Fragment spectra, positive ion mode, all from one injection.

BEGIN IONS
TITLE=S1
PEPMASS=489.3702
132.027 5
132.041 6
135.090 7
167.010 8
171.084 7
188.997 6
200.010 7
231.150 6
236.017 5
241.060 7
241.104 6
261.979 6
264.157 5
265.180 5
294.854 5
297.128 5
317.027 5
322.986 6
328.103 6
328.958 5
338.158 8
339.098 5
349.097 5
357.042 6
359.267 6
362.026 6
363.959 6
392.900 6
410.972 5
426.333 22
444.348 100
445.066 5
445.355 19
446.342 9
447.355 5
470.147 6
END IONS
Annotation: Precursor loses CH3NO to 444.348. Candidate ion formulas, none certain: C29H49N2O4+ (score 0.14, explains 60%). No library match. Eluted at 566 s.

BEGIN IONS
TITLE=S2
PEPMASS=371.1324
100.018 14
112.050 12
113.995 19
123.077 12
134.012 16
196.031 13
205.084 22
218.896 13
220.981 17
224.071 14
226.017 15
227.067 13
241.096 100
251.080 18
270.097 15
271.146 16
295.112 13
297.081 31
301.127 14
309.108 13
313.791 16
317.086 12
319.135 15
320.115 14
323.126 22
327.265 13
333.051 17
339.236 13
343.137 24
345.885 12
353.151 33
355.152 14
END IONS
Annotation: Precursor loses CO to 343.137, CH4S to 323.126. Formula: undetermined. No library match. Eluted at 543 s.

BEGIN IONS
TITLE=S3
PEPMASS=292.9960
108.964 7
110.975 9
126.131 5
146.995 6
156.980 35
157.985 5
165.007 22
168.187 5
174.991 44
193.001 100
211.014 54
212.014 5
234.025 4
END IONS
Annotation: Likely metal adduct ion. Eluted at 194 s.

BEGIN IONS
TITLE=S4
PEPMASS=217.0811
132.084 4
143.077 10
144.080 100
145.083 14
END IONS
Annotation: Candidate ion formulas, none certain: C12H13N2S+ (score 0.15, explains 44%). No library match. Eluted at 497 s.

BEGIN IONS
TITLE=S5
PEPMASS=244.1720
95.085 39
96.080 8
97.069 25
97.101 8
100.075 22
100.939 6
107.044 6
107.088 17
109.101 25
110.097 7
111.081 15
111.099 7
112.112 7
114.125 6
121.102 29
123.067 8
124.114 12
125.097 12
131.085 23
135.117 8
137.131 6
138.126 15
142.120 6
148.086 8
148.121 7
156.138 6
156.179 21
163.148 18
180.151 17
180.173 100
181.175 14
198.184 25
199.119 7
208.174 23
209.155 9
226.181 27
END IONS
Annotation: Fragments with one fitting formula: 124.114 C8H14N+, 121.102 C9H13+, 112.112 C7H14N+, 110.097 C7H12N+, 97.101 C7H13+. Candidate ion formulas, none certain: C13H26NOS+ (score 0.37, explains 68%); C16H22NO+ (score 0.15, explains 63%). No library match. Eluted at 585 s.

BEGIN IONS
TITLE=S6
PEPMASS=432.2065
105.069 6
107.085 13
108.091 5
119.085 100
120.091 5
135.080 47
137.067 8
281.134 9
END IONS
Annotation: Formula: undetermined. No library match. Eluted at 624 s.

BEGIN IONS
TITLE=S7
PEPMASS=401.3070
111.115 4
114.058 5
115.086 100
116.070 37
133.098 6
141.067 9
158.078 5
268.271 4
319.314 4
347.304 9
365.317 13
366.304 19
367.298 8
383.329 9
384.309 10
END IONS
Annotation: Fragments with one fitting formula: 116.070 C5H10NO2+, 115.086 C5H11N2O+. Formula: undetermined. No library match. Eluted at 587 s.

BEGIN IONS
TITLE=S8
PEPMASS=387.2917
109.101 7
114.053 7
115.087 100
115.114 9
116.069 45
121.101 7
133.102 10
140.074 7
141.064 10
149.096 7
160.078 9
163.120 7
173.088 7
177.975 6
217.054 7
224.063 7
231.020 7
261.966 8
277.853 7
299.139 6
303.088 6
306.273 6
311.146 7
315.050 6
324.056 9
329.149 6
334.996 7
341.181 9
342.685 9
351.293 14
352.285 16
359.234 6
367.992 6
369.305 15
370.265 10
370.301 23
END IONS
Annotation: Precursor loses NH3 to 370.265. Fragments with one fitting formula: 116.069 C5H10NO2+, 115.087 C5H11N2O+. Formula: undetermined. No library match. Eluted at 579 s.

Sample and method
Source given for the study: Colostethus panamansis
Instrument: maXis
Extract: ethyl acetate
Medium: R2A broth
Setting: dorsal skin
Study: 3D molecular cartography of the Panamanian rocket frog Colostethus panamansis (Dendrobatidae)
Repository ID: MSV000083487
